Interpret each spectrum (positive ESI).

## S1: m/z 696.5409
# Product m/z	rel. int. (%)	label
79.0544	5.41	C6H7+
81.0700	6.30	C6H9+
91.0542	5.13	C7H7+
93.0699	6.68	C7H9+
94.0651	10.77	C6H8N+
95.0730	4.09
95.0855	5.74	C7H11+
96.0808	4.77	C6H10N+
105.0699	3.85
107.0855	4.32	C8H11+
119.0855	4.41	C9H11+
121.1012	4.95	C9H13+
245.2264	4.39	C18H29+
250.2530	5.65	C17H32N+
262.2527	100.00	C18H32N+
280.2632	5.48	C18H34NO+
516.4777	16.05	C34H62NO2+
518.4932	5.78	C34H64NO2+
Annotation: A weak lead: HexCer 34:3;O2, C40H73NO8, [M+H]+. (p = 0.56). RT 786 s.

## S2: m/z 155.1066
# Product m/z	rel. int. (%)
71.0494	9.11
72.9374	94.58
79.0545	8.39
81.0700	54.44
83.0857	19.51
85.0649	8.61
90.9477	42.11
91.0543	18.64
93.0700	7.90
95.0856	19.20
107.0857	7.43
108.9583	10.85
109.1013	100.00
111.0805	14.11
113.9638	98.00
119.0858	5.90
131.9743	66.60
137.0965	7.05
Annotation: C9H15O2+; most likely C9H14O2 as [M+H]+. No structure assigned. Some main peaks are unassigned, so the spectrum may be mixed. RT 774 s.

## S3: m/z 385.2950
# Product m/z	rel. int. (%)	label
71.0858	75.93	C5H11+
81.0700	17.57	C6H9+
91.0542	13.67	C7H7+
93.0699	24.68	C7H9+
95.0856	55.91	C7H11+
99.0805	69.34	C6H11O+
109.1012	29.76	C8H13+
119.0856	19.56	C9H11+
133.1012	14.45	C10H13+
137.0962	23.10	C9H13O+
151.1119	75.88	C10H15O+
155.1068	41.19	C9H15O2+
159.1169	14.61	C12H15+
177.1275	24.51	C12H17O+
195.1381	32.42	C12H19O2+
275.2003	55.86
293.2108	100.00
321.2422	51.71	C20H33O3+ (C2H8O2 lost)
Annotation: Tentative composition C22H41O5+. (p = 0.54). RT 766 s.

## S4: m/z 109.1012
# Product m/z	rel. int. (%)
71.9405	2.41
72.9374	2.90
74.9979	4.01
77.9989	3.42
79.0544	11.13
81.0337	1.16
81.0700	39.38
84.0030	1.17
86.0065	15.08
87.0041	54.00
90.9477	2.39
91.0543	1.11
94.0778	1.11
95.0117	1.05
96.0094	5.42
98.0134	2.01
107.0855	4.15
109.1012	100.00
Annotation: Composition C8H13+; not identified further. Possibly formed in the source. RT 775 s.

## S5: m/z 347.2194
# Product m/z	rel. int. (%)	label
109.1009	0.84
121.1010	0.92
123.0807	1.49
209.1150	10.61	C10H18NaO3+
329.2085	62.70	C19H30NaO3+ (H2O lost)
347.2195	100.00	C19H32NaO4+ precursor
Annotation: Tentative composition C19H32NaO4+. (p = 0.69). RT 793 s.

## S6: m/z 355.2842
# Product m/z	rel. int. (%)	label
79.0544	24.28	C6H7+
81.0700	100.00	C6H9+
83.0857	44.70	C6H11+
93.0699	32.30	C7H9+
95.0855	98.05	C7H11+
97.1013	29.25	C7H13+
107.0856	29.54	C8H11+
109.1012	59.03	C8H13+
121.1012	38.96	C9H13+
123.1168	28.03	C9H15+
133.1013	23.30	C10H13+
135.1169	25.24	C10H15+
161.1327	22.55	C12H17+
163.1482	21.69	C12H19+
245.2265	54.88	C18H29+
263.2367	52.93	C18H31O+ (C3H8O3 lost)
337.2734	33.54	C21H37O3+ (H2O lost)
355.2823	27.20	C21H39O4+ precursor
Annotation: C21H39O4+; most likely C21H38O4 as [M+H]+. No structure assigned. (p = 0.95). RT 807 s.

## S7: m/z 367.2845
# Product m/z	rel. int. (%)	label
71.0858	53.61	C5H11+
81.0700	56.79	C6H9+
91.0543	24.49	C7H7+
93.0699	34.20	C7H9+
95.0855	49.41	C7H11+
99.0804	33.96	C6H11O+
107.0855	29.59	C8H11+
109.1012	66.75	C8H13+
111.0806	23.44	C7H11O+
119.0856	26.46	C9H11+
133.1012	26.93	C10H13+
137.0962	25.54	C9H13O+
151.1117	56.20	C10H15O+
275.2000	100.00
293.2110	56.10	C18H29O3+ (C4H10O lost)
321.2060	33.89
321.2426	65.87	C20H33O3+ (C2H6O lost)
367.2838	23.77	C22H39O4+ precursor
Annotation: Tentative composition C22H39O4+. (p = 0.50). RT 795 s.

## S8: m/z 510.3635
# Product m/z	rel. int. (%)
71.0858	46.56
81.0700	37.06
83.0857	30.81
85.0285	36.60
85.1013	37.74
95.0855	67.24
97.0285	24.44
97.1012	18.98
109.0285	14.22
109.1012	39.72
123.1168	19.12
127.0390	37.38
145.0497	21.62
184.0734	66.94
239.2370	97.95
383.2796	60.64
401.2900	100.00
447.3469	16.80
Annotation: Tentative formulas, best first: C25H52NO9+ (score 0.75, explains 97%). Under C25H52NO9+: main product ions: 401.2900 C22H41O6+, 383.2796 C22H39O5+, 239.2370 C16H31O+, 145.0497 C6H9O4+, 127.0390 C6H7O3+, 123.1168 C9H15+, 109.1012 C8H13+, 109.0285 C6H5O2+, 97.1012 C7H13+, 97.0285 C5H5O2+, 95.0855 C7H11+, 85.1013 C6H13+, 85.0285 C4H5O2+, 83.0857 C6H11+, 81.0700 C6H9+, 71.0858 C5H11+. RT 785 s.

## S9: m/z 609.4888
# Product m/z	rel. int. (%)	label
81.0701	41.58	C6H9+
93.0698	21.50	C7H9+
95.0855	43.51	C7H11+
105.0699	21.91	C8H9+
107.0857	27.22	C8H11+
109.1013	29.37	C8H13+
119.0857	24.90	C9H11+
131.0855	20.43	C10H11+
133.1012	18.99	C10H13+
143.0855	18.60	C11H11+
145.1013	25.56	C11H13+
157.1010	19.54	C12H13+
159.1173	22.94	C12H15+
183.1171	20.57	C14H15+
185.1325	19.37	C14H17+
517.4060	20.52
563.4456	25.29	C38H59O3+ (C2H6O lost)
609.4896	100.00	C40H65O4+ precursor
Annotation: Tentative composition C40H65O4+. (p = 0.77). RT 790 s.

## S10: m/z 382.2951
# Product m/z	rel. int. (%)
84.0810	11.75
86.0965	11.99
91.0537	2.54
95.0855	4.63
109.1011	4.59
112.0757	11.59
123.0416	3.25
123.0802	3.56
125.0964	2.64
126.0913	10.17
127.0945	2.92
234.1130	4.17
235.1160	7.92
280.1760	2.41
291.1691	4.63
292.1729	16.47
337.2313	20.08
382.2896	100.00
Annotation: Low-mass fragments fit 126.0913 C7H12NO+, 125.0964 C8H13O+, 112.0757 C6H10NO+, 109.1011 C8H13+, 95.0855 C7H11+, 91.0537 C7H7+, 86.0965 C5H12N+, 84.0810 C5H10N+. RT 801 s.

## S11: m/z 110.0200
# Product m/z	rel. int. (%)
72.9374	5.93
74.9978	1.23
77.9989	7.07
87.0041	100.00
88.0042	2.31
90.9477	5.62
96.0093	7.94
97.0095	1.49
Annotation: Likely magnesium adduct ion: MgC2H4N3O+. (p = 0.92). RT 779 s.

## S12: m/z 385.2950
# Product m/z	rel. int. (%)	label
71.0858	67.19	C5H11+
81.0700	18.57	C6H9+
85.0285	22.58	C4H5O2+
91.0543	19.06	C7H7+
93.0700	26.27	C7H9+
95.0856	56.05	C7H11+
99.0804	58.40	C6H11O+
109.1012	40.58	C8H13+
137.0962	20.67	C9H13O+
151.1118	61.18	C10H15O+
155.1067	46.04	C9H15O2+
173.1179	26.20	C9H17O3+
177.1274	20.63	C12H17O+
195.1381	26.03	C12H19O2+
275.2002	47.02
293.2107	100.00
321.2425	47.95	C20H33O3+ (C2H8O2 lost)
385.2930	41.67	C22H41O5+ precursor
Annotation: Tentative composition C22H41O5+. (p = 0.54). RT 795 s.

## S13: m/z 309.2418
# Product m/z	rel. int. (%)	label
71.0858	48.24	C5H11+
79.0544	44.41	C6H7+
81.0336	27.05	C5H5O+
81.0700	66.60	C6H9+
91.0542	28.15	C7H7+
93.0699	79.00	C7H9+
95.0855	50.49	C7H11+
99.0805	37.30	C6H11O+
107.0855	46.12	C8H11+
109.1012	43.19	C8H13+
119.0855	28.03	C9H11+
121.1012	45.19	C9H13+
135.1168	42.60	C10H15+
137.0961	29.54	C9H13O+
151.1118	37.23	C10H15O+
179.1431	100.00	C12H19O+
263.2002	35.21	C17H27O2+ (C2H6O lost)
277.2158	68.26	C18H29O2+ (CH4O lost)
Annotation: Likely the lipid FA 18:3;O methyl ester (C19H32O3, [M+H]+). (p = 0.73). RT 807 s.

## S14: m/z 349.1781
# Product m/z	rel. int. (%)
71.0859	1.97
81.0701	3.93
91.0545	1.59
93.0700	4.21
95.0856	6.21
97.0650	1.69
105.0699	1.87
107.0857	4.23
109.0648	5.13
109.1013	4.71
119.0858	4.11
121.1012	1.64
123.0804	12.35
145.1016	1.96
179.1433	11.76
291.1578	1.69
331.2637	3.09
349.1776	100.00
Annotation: Tentative formulas, best first: C23H25O3+ (score 0.29, explains 88%). Low-mass fragments fit 145.1016 C11H13+, 123.0804 C8H11O+, 121.1012 C9H13+, 119.0858 C9H11+, 109.1013 C8H13+, 109.0648 C7H9O+, 107.0857 C8H11+, 105.0699 C8H9+, 97.0650 C6H9O+, 95.0856 C7H11+, 93.0700 C7H9+, 91.0545 C7H7+, 81.0701 C6H9+, 71.0859 C5H11+. RT 765 s.

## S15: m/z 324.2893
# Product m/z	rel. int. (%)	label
79.0544	23.03	C6H7+
81.0700	92.97	C6H9+
83.0857	27.83	C6H11+
91.0542	16.11	C7H7+
93.0700	24.62	C7H9+
95.0856	81.93	C7H11+
97.1013	13.59	C7H13+
107.0856	23.03	C8H11+
109.1012	37.96	C8H13+
119.0856	13.10	C9H11+
121.1013	21.55	C9H13+
123.1169	17.31	C9H15+
133.1010	13.22	C10H13+
278.1387	14.81
278.2194	24.39
306.2784	29.32	C20H36NO+ (H2O lost)
307.2615	22.85
324.2910	100.00	C20H38NO2+ precursor
Annotation: C20H38NO2+; most likely C20H37NO2 as [M+H]+. No structure assigned. (p = 0.96). RT 793 s.

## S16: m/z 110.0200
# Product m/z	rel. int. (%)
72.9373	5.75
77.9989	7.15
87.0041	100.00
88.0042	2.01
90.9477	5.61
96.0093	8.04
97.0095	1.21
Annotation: Likely magnesium adduct ion: MgC2H4N3O+. (p = 0.92). RT 810 s.

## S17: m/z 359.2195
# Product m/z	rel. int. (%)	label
79.0544	7.63	C6H7+
81.0701	15.44	C6H9+
83.0857	5.59	C6H11+
91.0543	6.21	C7H7+
93.0699	14.48	C7H9+
95.0856	10.68	C7H11+
105.0700	4.87	C8H9+
107.0854	8.18	C8H11+
109.1013	14.87	C8H13+
119.0857	5.33	C9H11+
121.1014	5.50	C9H13+
135.1167	4.80	C10H15+
155.1069	5.55	C9H15O2+
173.1175	11.67	C9H17O3+
174.1209	6.06
277.2161	7.00	C18H29O2+ (C2H3NaO2 lost)
278.2197	9.29
359.2189	100.00	C20H32NaO4+ precursor
Annotation: C20H32NaO4+; most likely C20H32O4 as [M+Na]+. No structure assigned. This scan alone may not settle the call. (p = 0.85). RT 771 s.

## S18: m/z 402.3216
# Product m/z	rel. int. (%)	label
71.0859	87.30	C5H11+
81.0700	28.52	C6H9+
93.0701	32.40	C7H9+
95.0857	64.06	C7H11+
99.0805	78.96	C6H11O+
107.0857	20.90	C8H11+
109.1014	44.26	C8H13+
119.0860	31.59	C9H11+
123.0807	20.57	C8H11O+
137.0963	26.54	C9H13O+
151.1119	79.30	C10H15O+
155.1067	44.12	C9H15O2+
177.1272	31.96	C12H17O+
195.1377	28.27	C12H19O2+
275.2008	51.51
293.2109	100.00
307.1899	21.64
321.2418	54.64	C20H33O3+ (C2H11NO2 lost)
Annotation: Tentative composition C22H44NO5+. (p = 0.54). RT 767 s.

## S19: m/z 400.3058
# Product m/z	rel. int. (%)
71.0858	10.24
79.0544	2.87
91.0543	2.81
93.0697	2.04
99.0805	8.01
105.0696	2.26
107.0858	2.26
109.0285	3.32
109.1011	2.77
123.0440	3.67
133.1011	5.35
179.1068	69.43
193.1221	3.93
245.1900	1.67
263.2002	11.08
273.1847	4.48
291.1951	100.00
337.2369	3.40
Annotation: Composition C22H42NO5+; not identified further. Another ion of the same compound would help confirm this. Some main peaks are unassigned, so the spectrum may be mixed. RT 804 s.

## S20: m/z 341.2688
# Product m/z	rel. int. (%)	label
79.0544	35.13	C6H7+
81.0701	67.58	C6H9+
83.0858	23.75	C6H11+
93.0700	57.13	C7H9+
95.0855	60.74	C7H11+
97.0648	23.68	C6H9O+
97.1014	26.68	C7H13+
107.0856	39.11	C8H11+
109.1013	69.38	C8H13+
119.0857	25.73	C9H11+
121.1013	34.06	C9H13+
133.1011	24.84	C10H13+
139.1120	23.73	C9H15O+
173.1178	32.47	C9H17O3+
209.0787	23.84
249.2211	24.08	C17H29O+ (C3H8O3 lost)
277.2160	100.00	C18H29O2+ (C2H8O2 lost)
295.2262	56.05	C18H31O3+ (C2H6O lost)
Annotation: A weak lead: FA 18:2;O2 ethyl ester, C20H36O4, [M+H]+. (p = 0.52). RT 773 s.

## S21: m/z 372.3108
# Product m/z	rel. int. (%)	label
79.0544	17.10	C6H7+
81.0700	15.04	C6H9+
83.0857	23.99	C6H11+
93.0699	20.03	C7H9+
97.1012	73.83	C7H13+
107.0856	46.95	C8H11+
109.1012	13.84	C8H13+
125.0962	79.64	C8H13O+
135.0806	27.42	C9H11O+
135.1168	8.05	C10H15+
151.1121	9.25	C10H15O+
153.0912	27.10	C9H13O2+
171.1379	8.88	C10H19O2+
217.1437	100.00	C11H21O4+
277.2160	75.00	C18H29O2+ (C3H13NO2 lost)
305.2472	11.94	C20H33O2+ (CH9NO2 lost)
323.2580	21.57	C20H35O3+ (CH7NO lost)
331.2247	10.21
Annotation: C21H42NO4+; most likely C21H38O4 as [M+NH4]+. No structure assigned. Class: Fatty Acyls. (p = 0.79). RT 806 s.

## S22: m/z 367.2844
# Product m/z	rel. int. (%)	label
71.0858	62.74	C5H11+
81.0701	33.11	C6H9+
91.0543	22.20	C7H7+
93.0699	24.30	C7H9+
95.0856	28.30	C7H11+
99.0805	51.12	C6H11O+
109.1012	57.57	C8H13+
119.0856	21.96	C9H11+
133.1013	21.80	C10H13+
137.0962	27.20	C9H13O+
151.1119	62.26	C10H15O+
173.1177	23.34	C9H17O3+
177.1275	25.32	C12H17O+
253.1798	22.50	C15H25O3+
275.2003	100.00
293.2108	52.39	C18H29O3+ (C4H10O lost)
321.2423	79.10	C20H33O3+ (C2H6O lost)
367.2848	23.90	C22H39O4+ precursor
Annotation: Tentative composition C22H39O4+. (p = 0.50). RT 766 s.

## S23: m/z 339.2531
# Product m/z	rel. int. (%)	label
71.0858	8.29	C5H11+
79.0544	6.63	C6H7+
81.0700	10.05	C6H9+
83.0857	4.85	C6H11+
91.0542	5.44	C7H7+
93.0699	8.32	C7H9+
95.0856	12.23	C7H11+
97.1011	6.91	C7H13+
99.0805	6.40	C6H11O+
107.0855	9.06	C8H11+
109.1013	8.14	C8H13+
121.1012	4.95	C9H13+
125.0961	9.67	C8H13O+
133.1011	4.75	C10H13+
151.1118	6.09	C10H15O+
275.2000	10.27	C18H27O2+ (C2H8O2 lost)
293.2107	100.00	C18H29O3+ (C2H6O lost)
321.2428	12.50	C20H33O3+ (H2O lost)
Annotation: A weak lead: FA 18:3;O2 ethyl ester, C20H34O4, [M+H]+. (p = 0.50). RT 793 s.

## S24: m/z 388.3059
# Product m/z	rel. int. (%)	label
81.0701	46.34	C6H9+
83.0857	100.00	C6H11+
93.0700	54.83	C7H9+
95.0856	44.53	C7H11+
97.1012	40.70	C7H13+
107.0856	35.57	C8H11+
109.1012	76.61	C8H13+
115.1118	30.62	C7H15O+
119.0856	32.03	C9H11+
121.1013	44.17	C9H13+
125.0962	52.93	C8H13O+
137.0962	65.28	C9H13O+
149.0963	36.13	C10H13O+
167.1068	33.81	C10H15O2+
173.1175	43.53	C9H17O3+
199.1329	51.03	C11H19O3+
275.2000	33.84	C18H27O2+
293.2108	48.97	C18H29O3+ (C3H13NO2 lost)
Annotation: C21H42NO5+; most likely C21H38O5 as [M+NH4]+. No structure assigned. (p = 0.83). RT 789 s.

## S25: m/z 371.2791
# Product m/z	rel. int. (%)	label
79.0545	25.88	C6H7+
81.0701	30.15	C6H9+
83.0857	100.00	C6H11+
93.0701	38.43	C7H9+
95.0857	27.64	C7H11+
97.1013	39.94	C7H13+
107.0855	23.78	C8H11+
109.1013	40.11	C8H13+
115.1118	42.21	C7H15O+
121.1011	24.76	C9H13+
125.0962	58.45	C8H13O+
137.0962	21.24	C9H13O+
169.1227	23.74	C10H17O2+
173.1174	20.12	C9H17O3+
195.1020	39.60	C11H15O3+
265.2162	16.30	C17H29O2+
275.2001	44.95	C18H27O2+ (C3H12O3 lost)
293.2106	98.54	C18H29O3+ (C3H10O2 lost)
Annotation: C21H39O5+; most likely C21H38O5 as [M+H]+. No structure assigned. (p = 0.88). RT 795 s.

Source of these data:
Organism: Solanum lycopersicum
Instrument: Q Exactive
Sample metadata: material: Stem; extract: methanol-water (1:1); method: Scherzo column, positive ESI, Q Exactive
Project: Tomato Endophyte Positive Mode
Tags: Tomato, Endophyte
